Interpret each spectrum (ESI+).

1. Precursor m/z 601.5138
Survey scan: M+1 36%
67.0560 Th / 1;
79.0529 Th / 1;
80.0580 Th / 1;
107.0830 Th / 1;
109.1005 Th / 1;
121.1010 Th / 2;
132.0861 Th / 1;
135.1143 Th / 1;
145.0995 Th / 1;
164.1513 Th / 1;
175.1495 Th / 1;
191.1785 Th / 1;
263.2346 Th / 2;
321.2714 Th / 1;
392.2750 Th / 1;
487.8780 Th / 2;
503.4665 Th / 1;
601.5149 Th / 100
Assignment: Fragment formulas: 263.2346 C18H31O+, 191.1785 C14H23+, 121.1010 C9H13+, 79.0529 C6H7+. Ion formula probably C39H69O4+. Elutes at 11.6 min. Energy setting: 10.

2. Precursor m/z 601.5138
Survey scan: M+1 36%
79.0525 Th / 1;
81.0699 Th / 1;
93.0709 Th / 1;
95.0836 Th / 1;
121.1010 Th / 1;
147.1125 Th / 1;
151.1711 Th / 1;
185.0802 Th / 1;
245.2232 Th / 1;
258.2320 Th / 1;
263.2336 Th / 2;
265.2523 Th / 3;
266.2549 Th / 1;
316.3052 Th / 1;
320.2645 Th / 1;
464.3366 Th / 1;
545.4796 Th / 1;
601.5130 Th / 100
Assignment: Ion formula probably C39H69O4+. This scan alone may not settle the call. Elutes at 11.6 min. Energy setting: 10.

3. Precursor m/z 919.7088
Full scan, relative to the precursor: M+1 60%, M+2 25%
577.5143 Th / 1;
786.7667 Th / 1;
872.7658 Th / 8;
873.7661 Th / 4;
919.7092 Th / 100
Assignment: Ion formula probably C57H100KO6+. This ion alone may not settle the call. Elutes at 11.6 min. Energy setting: 10.

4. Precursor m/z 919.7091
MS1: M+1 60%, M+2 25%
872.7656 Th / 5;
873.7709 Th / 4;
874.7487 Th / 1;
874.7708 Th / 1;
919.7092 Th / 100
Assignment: Ion formula probably C57H100KO6+. This ion alone may not settle the call. Elutes at 11.6 min. Energy setting: 10.

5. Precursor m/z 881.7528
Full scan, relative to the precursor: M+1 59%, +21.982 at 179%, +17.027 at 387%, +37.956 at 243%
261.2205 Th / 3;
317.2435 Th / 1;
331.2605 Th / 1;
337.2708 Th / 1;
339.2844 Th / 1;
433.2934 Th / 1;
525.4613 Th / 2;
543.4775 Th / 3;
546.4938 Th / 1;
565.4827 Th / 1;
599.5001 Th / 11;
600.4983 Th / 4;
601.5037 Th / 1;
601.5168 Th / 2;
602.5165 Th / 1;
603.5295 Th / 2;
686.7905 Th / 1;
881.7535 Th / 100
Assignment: Fragment formulas: 599.5001 C39H67O4+, 543.4775 C36H63O3+, 261.2205 C18H29O+. Ion formula probably C57H101O6+. Elutes at 11.6 min. Energy setting: 10.

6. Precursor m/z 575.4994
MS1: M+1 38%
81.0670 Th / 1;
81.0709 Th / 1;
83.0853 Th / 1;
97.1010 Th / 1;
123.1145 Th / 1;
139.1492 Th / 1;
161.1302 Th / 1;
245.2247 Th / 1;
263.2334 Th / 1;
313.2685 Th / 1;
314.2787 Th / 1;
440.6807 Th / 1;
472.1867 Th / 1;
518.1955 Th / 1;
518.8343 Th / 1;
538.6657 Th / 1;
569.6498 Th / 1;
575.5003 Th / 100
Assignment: Fragments: 245.2247 C18H29+, 97.1010 C7H13+, 83.0853 C6H11+. Ion formula probably C37H67O4+. Elutes at 11.6 min. Energy setting: 10.

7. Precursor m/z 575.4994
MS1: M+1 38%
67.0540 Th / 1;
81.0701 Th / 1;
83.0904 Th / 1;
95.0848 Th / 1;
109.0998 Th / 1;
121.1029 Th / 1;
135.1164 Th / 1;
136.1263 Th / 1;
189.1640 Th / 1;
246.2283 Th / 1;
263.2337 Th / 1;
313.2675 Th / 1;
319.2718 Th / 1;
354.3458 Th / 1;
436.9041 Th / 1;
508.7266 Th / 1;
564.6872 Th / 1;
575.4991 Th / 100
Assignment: Assigned ions: 135.1164 C10H15+, 95.0848 C7H11+, 81.0701 C6H9+. Ion formula probably C37H67O4+. Elutes at 11.6 min. Energy setting: 10.

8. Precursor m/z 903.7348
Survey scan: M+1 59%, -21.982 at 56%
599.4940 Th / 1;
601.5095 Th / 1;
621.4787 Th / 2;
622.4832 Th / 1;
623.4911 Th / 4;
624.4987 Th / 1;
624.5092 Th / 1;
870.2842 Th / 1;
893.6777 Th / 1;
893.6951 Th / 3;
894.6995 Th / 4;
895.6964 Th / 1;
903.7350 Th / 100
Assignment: Composition C57H100NaO6+; not identified further. This scan alone may not settle the call. Elutes at 11.6 min. Energy setting: 10.

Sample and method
MS platform: Waters SYNAPT G2-S
